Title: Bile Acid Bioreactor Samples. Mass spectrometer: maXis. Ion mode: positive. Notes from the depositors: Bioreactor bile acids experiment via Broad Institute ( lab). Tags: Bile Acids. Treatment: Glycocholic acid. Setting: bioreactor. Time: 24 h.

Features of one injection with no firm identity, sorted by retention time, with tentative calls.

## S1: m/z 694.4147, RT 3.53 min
# ++++ >60%
244.130
# +++ 25-60%
255.170 [C13H23N2O3+]
# ++ 5-25%
451.290, 440.252, 352.224, 256.177 [C11H22N5O2+], 245.133, 227.176 [C12H23N2O2+], 197.129 [C10H17N2O2+], 147.076 [C5H11N2O3+]
ID: Ion C33H56N7O9+, likely [M+H]+ of C33H55N7O9; structure open. Confidence 0.75.

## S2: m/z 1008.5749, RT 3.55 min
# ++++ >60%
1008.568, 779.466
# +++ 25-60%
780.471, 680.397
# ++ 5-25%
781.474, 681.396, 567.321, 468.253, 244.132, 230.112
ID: [M+H]+ of C46H77N11O14; a weak lead is CCC(C)C(NC(=O)C(CCC(=O)O)NC(=O)C(CC(C)C)NC(=O)C(CCC(N)=O)NC(=O)C1CCCN1C(=O)C(N)C(C)C)C(=O)NC(C(=O)N1CCCC1C(=O)NC(CC(N)=O)C(=O)O)C(C)C or something close to it. Confidence 0.53.
Possible structures for C46H77N11O14 [M+H]+ (probability): CCC(C)C(NC(=O)C(CCC(=O)O)NC(=O)C(CC(C)C)NC(=O)C(CCC(N)=O)NC(=O)C1CCCN1C(=O)C(N)C(C)C)C(=O)NC(C(=O)N1CCCC1C(=O)NC(CC(N)=O)C(=O)O)C(C)C, p=0.41 | other, p=0.59

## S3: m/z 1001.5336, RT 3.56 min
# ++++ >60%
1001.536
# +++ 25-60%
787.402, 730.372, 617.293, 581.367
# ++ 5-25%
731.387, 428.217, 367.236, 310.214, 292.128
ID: [M+H]+ of C47H72N10O14; a weak lead is CC(C)CC(NC(=O)C(NC(=O)C1CCCN1C(=O)C(CCC(=O)O)NC(=O)C(CCC(N)=O)NC(=O)C(N)Cc1ccc(O)cc1)C(C)C)C(=O)NCC(=O)N1CCCC1C(=O)NC(C(=O)O)C(C)C or something close to it. A better scan would help confirm this. Confidence 0.50.
Possible structures for C47H72N10O14 [M+H]+ (probability): CC(C)CC(NC(=O)C(NC(=O)C1CCCN1C(=O)C(CCC(=O)O)NC(=O)C(CCC(N)=O)NC(=O)C(N)Cc1ccc(O)cc1)C(C)C)C(=O)NCC(=O)N1CCCC1C(=O)NC(C(=O)O)C(C)C, p=0.31 | other, p=0.69

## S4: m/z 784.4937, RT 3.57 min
# ++++ >60%
177.112 [C8H17O4+], 133.086 [C6H13O3+]
# +++ 25-60%
244.128, 230.112, 89.059 [C4H9O2+]
# ++ 5-25%
767.461 [C34H71O18+ (NH3 lost)], 357.215, 221.137 [C10H21O5+], 219.124 [C10H19O5+], 131.071 [C6H11O3+]
ID: Ion formula probably C34H74NO18+. Confidence 0.75.

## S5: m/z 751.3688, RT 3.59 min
# ++++ >60%
751.362 [C38H51N6O10+ precursor], 489.234, 263.139 [C14H19N2O3+]
# +++ 25-60%
490.236, 360.190, 326.170, 261.125, 233.129 [C13H17N2O2+], 197.127 [C10H17N2O2+], 166.086 [C9H12NO2+]
ID: [M+H]+ of C38H50N6O10; probably CC(C)C(NC(=O)C1CCCN1C(=O)C(N)Cc1ccc(O)cc1)C(=O)NC(CCC(=O)O)C(=O)N1CCCC1C(=O)NC(Cc1ccccc1)C(=O)O or a near isomer. Confidence 0.76.
Possible structures for C38H50N6O10 [M+H]+ (probability): CC(C)C(NC(=O)C1CCCN1C(=O)C(N)Cc1ccc(O)cc1)C(=O)NC(CCC(=O)O)C(=O)N1CCCC1C(=O)NC(Cc1ccccc1)C(=O)O, p=0.76 | other, p=0.24

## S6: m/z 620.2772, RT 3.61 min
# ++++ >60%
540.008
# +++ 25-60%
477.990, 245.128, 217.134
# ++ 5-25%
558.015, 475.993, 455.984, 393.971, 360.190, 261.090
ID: Ion C29H42N5O8S+, likely [M+H]+ of C29H41N5O8S; structure open. Some main peaks are unassigned, so the spectrum may be mixed.

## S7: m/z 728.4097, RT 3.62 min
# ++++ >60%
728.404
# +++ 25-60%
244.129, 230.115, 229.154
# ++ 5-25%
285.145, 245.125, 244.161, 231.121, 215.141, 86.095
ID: Fragments with one fitting formula: 86.095 C5H12N+. Commonly read as 86.095 (leucine or isoleucine immonium), though other structures fit. No formula scored well. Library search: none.

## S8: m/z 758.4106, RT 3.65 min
# ++++ >60%
344.181
# +++ 25-60%
588.303
# ++ 5-25%
758.408 [C37H56N7O10+ precursor], 589.306, 491.249, 345.185, 268.166 [C13H22N3O3+], 245.128 [C14H17N2O2+], 227.103, 217.133 [C13H17N2O+]
ID: Ion C37H56N7O10+, likely [M+H]+ of C37H55N7O10; structure open. Confidence 0.88.
Possible structures for C37H55N7O10 [M+H]+ (probability): CC(NC(=O)C(N)C(C)C)C(=O)N1CCCC1C(=O)NC(Cc1ccccc1)C(=O)N1CCCC1C(=O)NC(CCC(=O)O)C(=O)NC(C(=O)O)C(C)C (in silico), p=0.22 | other, p=0.78

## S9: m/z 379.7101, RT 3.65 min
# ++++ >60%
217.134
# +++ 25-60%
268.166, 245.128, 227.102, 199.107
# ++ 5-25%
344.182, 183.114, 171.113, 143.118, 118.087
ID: Fragments with one fitting formula: 118.087 C5H12NO2+. No formula scored well. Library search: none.

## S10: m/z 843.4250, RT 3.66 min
# ++++ >60%
843.422 [C38H60N8NaO12+ precursor]
# + <5%
745.359, 744.366, 603.344, 551.287, 437.207, 272.160, 230.116, 215.138, 169.135 [C9H17N2O+]
ID: Ion C38H60N8NaO12+, likely [M+Na]+ of C38H60N8O12; structure open. This ion alone may not settle the call. Confidence 0.87.

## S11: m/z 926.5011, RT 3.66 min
# ++++ >60%
926.499 [C45H68N9O12+ precursor], 682.387
# +++ 25-60%
683.399
# ++ 5-25%
827.418 [C41H59N6O12+ (C4H9N3 lost)], 583.327, 554.331, 455.265, 373.170, 230.116, 215.138
ID: Ion C45H68N9O12+, likely [M+H]+ of C45H67N9O12; structure open. A better scan would help confirm this. Confidence 0.74.

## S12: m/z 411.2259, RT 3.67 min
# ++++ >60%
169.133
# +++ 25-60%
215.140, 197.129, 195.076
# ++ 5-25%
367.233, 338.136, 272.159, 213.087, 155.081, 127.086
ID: Neutral losses: CO2 to 367.233. No formula scored well. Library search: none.

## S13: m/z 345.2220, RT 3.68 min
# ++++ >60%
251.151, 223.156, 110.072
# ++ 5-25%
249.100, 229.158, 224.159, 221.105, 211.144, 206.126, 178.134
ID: Reads as magnesium adduct ion (MgC13H34N2O5Na+). Confidence 0.51.

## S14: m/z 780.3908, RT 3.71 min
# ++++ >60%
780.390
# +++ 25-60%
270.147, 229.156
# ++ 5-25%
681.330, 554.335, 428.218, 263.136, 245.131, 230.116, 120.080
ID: Ion C37H55N7NaO10+, likely [M+Na]+ of C37H55N7O10; structure open. This ion alone may not settle the call. Confidence 0.78.

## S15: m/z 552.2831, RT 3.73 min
# ++++ >60%
552.279 [C27H39N5NaO6+ precursor], 439.193
# +++ 25-60%
440.198
# ++ 5-25%
342.141, 326.206, 296.135, 229.153, 215.141, 169.132, 127.088 [C6H11N2O+]
ID: Ion C27H39N5NaO6+, likely [M+Na]+ of C27H39N5O6; structure open. A better scan would help confirm this. Confidence 0.88.
Possible structures for C27H39N5O6 [M+Na]+ (probability): CCC(C)C(NC(=O)C1CCCN1C(=O)C(Cc1ccccc1)NC(=O)C1CCCN1C(=O)CN)C(=O)O, p=0.39 | CC(C)CC(NC(=O)C1CCCN1C(=O)C(Cc1ccccc1)NC(=O)C1CCCN1C(=O)CN)C(=O)O, p=0.09 | other, p=0.52

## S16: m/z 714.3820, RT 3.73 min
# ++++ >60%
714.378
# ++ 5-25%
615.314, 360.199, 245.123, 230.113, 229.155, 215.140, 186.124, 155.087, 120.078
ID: No formula scored well. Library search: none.

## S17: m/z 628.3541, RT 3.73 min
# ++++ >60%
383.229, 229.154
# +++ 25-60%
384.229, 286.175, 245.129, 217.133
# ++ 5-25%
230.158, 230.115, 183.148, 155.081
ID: [M+H]+ of C32H46N6O7; a weak lead is Isoleucine, L-prolyl-phenylalanyl-prolylglycyl-prolyl-, CCC(C)C(NC(=O)C1CCCN1C(=O)CNC(=O)C1CCCN1C(=O)C(Cc1ccccc1)NC(=O)C1CCCN1)C(=O)O or something close to it. The selected precursor is its M+1 isotope peak. Confidence 0.65.

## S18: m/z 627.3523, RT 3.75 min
# ++++ >60%
383.229, 229.154 [C11H21N2O3+]
# +++ 25-60%
286.175, 217.132 [C13H17N2O+]
# ++ 5-25%
627.350 [C32H47N6O7+ precursor], 530.298 [C27H40N5O6+ (C5H7NO lost)], 384.229, 245.128 [C14H17N2O2+], 230.156, 155.081 [C7H11N2O2+]
ID: [M+H]+ of C32H46N6O7; a weak lead is Isoleucine, L-prolyl-phenylalanyl-prolylglycyl-prolyl-, CCC(C)C(NC(=O)C1CCCN1C(=O)CNC(=O)C1CCCN1C(=O)C(Cc1ccccc1)NC(=O)C1CCCN1)C(=O)O or something close to it. Confidence 0.70.
Possible structures for C32H46N6O7 [M+H]+ (probability): Isoleucine, L-prolyl-phenylalanyl-prolylglycyl-prolyl-, CCC(C)C(NC(=O)C1CCCN1C(=O)CNC(=O)C1CCCN1C(=O)C(Cc1ccccc1)NC(=O)C1CCCN1)C(=O)O, p=0.70 | CC(C)CC(NC(=O)C1CCCN1C(=O)CNC(=O)C1CCCN1C(=O)C(Cc1ccccc1)NC(=O)C1CCCN1)C(=O)O (in silico), p=0.03 | other, p=0.27

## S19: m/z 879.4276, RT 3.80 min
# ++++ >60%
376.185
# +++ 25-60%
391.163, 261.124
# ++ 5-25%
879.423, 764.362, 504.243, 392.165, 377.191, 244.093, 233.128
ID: Ion C43H59N8O12+, likely [M+H]+ of C43H58N8O12; structure open. Confidence 0.88.

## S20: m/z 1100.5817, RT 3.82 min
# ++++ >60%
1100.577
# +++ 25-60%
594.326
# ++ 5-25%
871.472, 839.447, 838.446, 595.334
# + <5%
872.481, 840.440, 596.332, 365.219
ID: The ion is C55H78N11O13+.

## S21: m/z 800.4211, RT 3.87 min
# ++++ >60%
344.182
# ++ 5-25%
588.305, 457.251, 391.199, 345.183, 310.178, 227.104, 217.133 [C13H17N2O+], 213.124 [C10H17N2O3+], 195.111
ID: Ion C39H58N7O11+, likely [M+H]+ of C39H57N7O11; structure open. Likely class: Carboxylic acids and derivatives. Confidence 0.89.

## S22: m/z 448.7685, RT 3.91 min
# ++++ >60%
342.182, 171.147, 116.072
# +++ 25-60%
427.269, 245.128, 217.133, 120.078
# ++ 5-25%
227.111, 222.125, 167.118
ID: Fragments with one fitting formula: 116.072 C5H10NO2+. No formula scored well. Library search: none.

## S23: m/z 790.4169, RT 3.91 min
# ++++ >60%
790.413 [C41H56N7O9+ precursor], 383.229
# +++ 25-60%
530.301, 229.154 [C11H21N2O3+]
# ++ 5-25%
261.119 [C9H17N4O5+], 245.127 [C14H17N2O2+], 234.128, 230.114, 215.137, 213.129
ID: [M+H]+ of C41H55N7O9; a weak lead is CCC(C)C(NC(=O)C1CCCN1C(=O)CNC(=O)C1CCCN1C(=O)C(Cc1ccccc1)NC(=O)C1CCCN1C(=O)C(N)Cc1ccc(O)cc1)C(=O)O or something close to it. Confidence 0.68.
Possible structures for C41H55N7O9 [M+H]+ (probability): CCC(C)C(NC(=O)C1CCCN1C(=O)CNC(=O)C1CCCN1C(=O)C(Cc1ccccc1)NC(=O)C1CCCN1C(=O)C(N)Cc1ccc(O)cc1)C(=O)O, p=0.68 | other, p=0.32

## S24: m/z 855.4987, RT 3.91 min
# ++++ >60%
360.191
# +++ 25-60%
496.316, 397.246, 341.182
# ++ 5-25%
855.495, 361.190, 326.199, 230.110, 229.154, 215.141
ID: Ion formula probably C43H67N8O10+. A better scan would help confirm this. Confidence 0.77.
Possible structures for C43H66N8O10 [M+H]+ (probability): CC(C)C(NC(=O)C(NC(=O)C1CCCN1C(=O)C(N)C(C)O)C(C)C)C(=O)NC(C(=O)N1CCCC1C(=O)N1CCCC1C(=O)NC(Cc1ccccc1)C(=O)O)C(C)C, p=0.10 | other, p=0.90

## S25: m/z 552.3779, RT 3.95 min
# ++++ >60%
229.154 [C11H21N2O3+], 211.144 [C11H19N2O2+], 183.149 [C10H19N2O+]
# ++ 5-25%
245.125 [C9H17N4O4+], 244.129 [C10H18N3O4+], 230.158, 230.115, 151.056 [C12H7+], 147.079 [C10H11O+], 136.076 [C8H10NO+]
ID: Ion C28H50N5O6+, likely [M+H]+ of C28H49N5O6; structure open. Confidence 0.87.
Possible structures for C28H49N5O6 [M+H]+ (probability): CCC(C)C(N)C(=O)N1CCCC1C(=O)NC(C(=O)N1CCCC1C(=O)NC(C(=O)O)C(C)CC)C(C)CC (in silico), p=0.16 | CC(C)CC(N)C(=O)N1CCCC1C(=O)NC(CC(C)C)C(=O)N1CCCC1C(=O)NC(CC(C)C)C(=O)O, p=0.05 | other, p=0.79

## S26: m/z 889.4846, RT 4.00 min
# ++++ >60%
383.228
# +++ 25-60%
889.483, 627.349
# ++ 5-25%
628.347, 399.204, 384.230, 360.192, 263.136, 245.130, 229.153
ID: [M+H]+ of C46H64N8O10; a weak lead is CCC(C)C(NC(=O)C1CCCN1C(=O)CNC(=O)C1CCCN1C(=O)C(Cc1ccccc1)NC(=O)C1CCCN1C(=O)C(Cc1ccc(O)cc1)NC(=O)C(N)C(C)C)C(=O)O or something close to it. Confidence 0.51.
Possible structures for C46H64N8O10 [M+H]+ (probability): CCC(C)C(NC(=O)C1CCCN1C(=O)CNC(=O)C1CCCN1C(=O)C(Cc1ccccc1)NC(=O)C1CCCN1C(=O)C(Cc1ccc(O)cc1)NC(=O)C(N)C(C)C)C(=O)O, p=0.38 | other, p=0.62

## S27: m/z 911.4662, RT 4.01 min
# ++++ >60%
911.464 [C46H64N8NaO10+ precursor]
# ++ 5-25%
680.416, 639.338, 431.211, 245.116, 244.129, 230.111, 229.157, 228.164, 215.145 [C15H19O+]
ID: [M+Na]+ of C46H64N8O10; a weak lead is CCC(C)C(NC(=O)C1CCCN1C(=O)CNC(=O)C1CCCN1C(=O)C(Cc1ccccc1)NC(=O)C1CCCN1C(=O)C(Cc1ccc(O)cc1)NC(=O)C(N)C(C)C)C(=O)O or something close to it. This ion alone may not settle the call. Confidence 0.51.

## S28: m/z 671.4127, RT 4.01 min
# ++++ >60%
473.275
# +++ 25-60%
474.277
# ++ 5-25%
475.281, 376.223, 360.193, 342.182, 279.171, 245.128 [C14H17N2O2+], 217.135 [C13H17N2O+]
# + <5%
195.113 [C10H15N2O2+]
ID: [M+H]+ of C35H54N6O7; a weak lead is CC(C)CC(NC(=O)C(Cc1ccccc1)NC(=O)C1CCCN1C(=O)C1CCCN1C(=O)C(NC(=O)C(N)C(C)C)C(C)C)C(=O)O or something close to it. Likely class: Polypeptides. Confidence 0.58.
Possible structures for C35H54N6O7 [M+H]+ (probability): CC(C)CC(NC(=O)C(Cc1ccccc1)NC(=O)C1CCCN1C(=O)C1CCCN1C(=O)C(NC(=O)C(N)C(C)C)C(C)C)C(=O)O, p=0.58 | CCC(C)C(NC(=O)C(Cc1ccccc1)NC(=O)C1CCCN1C(=O)C1CCCN1C(=O)C(NC(=O)C(N)C(C)C)C(C)C)C(=O)O (in silico), p=0.05 | other, p=0.37

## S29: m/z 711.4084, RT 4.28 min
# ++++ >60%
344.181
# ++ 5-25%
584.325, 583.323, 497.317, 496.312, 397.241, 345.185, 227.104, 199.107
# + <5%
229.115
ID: No formula scored well. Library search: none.

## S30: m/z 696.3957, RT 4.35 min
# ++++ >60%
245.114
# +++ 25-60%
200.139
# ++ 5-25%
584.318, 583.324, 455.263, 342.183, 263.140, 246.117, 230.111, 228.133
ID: No formula scored well. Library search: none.

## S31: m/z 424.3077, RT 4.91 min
# ++++ >60%
353.248 [C24H33O2+ (H9NO3 lost)], 335.235 [C24H31O+ (H11NO4 lost)]
# +++ 25-60%
354.250, 336.237, 317.229 [C17H33O5+], 253.158, 245.153, 209.132 [C16H17+], 185.131 [C14H17+], 145.100 [C11H13+]
ID: [M+NH4]+ of C24H38O5, probably 3-alpha-7-beta-12-keto, CC(CCC(=O)O)C1CCC2C3C(O)CC4CC(O)CCC4(C)C3CC(=O)C12C. Confidence 0.73.
Possible structures for C24H38O5 [M+NH4]+ (probability): 3-alpha-7-beta-12-keto, CC(CCC(=O)O)C1CCC2C3C(O)CC4CC(O)CCC4(C)C3CC(=O)C12C, p=0.73 | CC(CCC(=O)O)C1CC(=O)C2C3CCC4CC(O)CCC4(C)C3CC(O)C12C, p=0.03 | other, p=0.24

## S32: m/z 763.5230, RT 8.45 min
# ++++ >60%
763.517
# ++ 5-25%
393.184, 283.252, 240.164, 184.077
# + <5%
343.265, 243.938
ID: Ion formula probably C38H76NaO13+. A better scan would help confirm this.

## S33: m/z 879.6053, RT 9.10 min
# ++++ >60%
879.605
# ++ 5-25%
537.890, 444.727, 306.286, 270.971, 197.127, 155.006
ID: Ion formula probably C44H88NaO15+. This ion alone may not settle the call.

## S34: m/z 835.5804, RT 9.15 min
# ++++ >60%
835.575 [C42H84NaO14+ precursor]
# + <5%
311.297 [C20H39O2+], 196.854
ID: [M+Na]+ of C42H84O14; a weak lead is CCCCCCCCCCCCCCCCCC(=O)OCCOCCOCCOCCOCCOCCOCCOCCOCCOCCOCCOCCO or something close to it. Likely class: Fatty Acyls. This ion alone may not settle the call. Confidence 0.61.
